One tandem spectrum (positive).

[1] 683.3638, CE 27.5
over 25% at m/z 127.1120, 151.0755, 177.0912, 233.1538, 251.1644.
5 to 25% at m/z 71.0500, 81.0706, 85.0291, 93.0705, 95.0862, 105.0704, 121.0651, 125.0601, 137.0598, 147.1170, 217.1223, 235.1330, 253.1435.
Best ion formula, uncertain: C35H55O13+. Estimated probability 0.81.
Peaks: 253.1435 C14H21O4+; 251.1644 C15H23O3+; 235.1330 C14H19O3+; 233.1538 C15H21O2+; 217.1223 C14H17O2+; 177.0912 C11H13O2+; 151.0755 C9H11O2+; 147.1170 C11H15+; 137.0598 C8H9O2+; 127.1120 C8H15O+; 125.0601 C7H9O2+; 121.0651 C8H9O+; 105.0704 C8H9+; 95.0862 C7H11+; 93.0705 C7H9+; 85.0291 C4H5O2+; 81.0706 C6H9+; 71.0500 C4H7O+

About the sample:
Species named by the depositors: Helianthus annuus
Instrument: Q Exactive
Project: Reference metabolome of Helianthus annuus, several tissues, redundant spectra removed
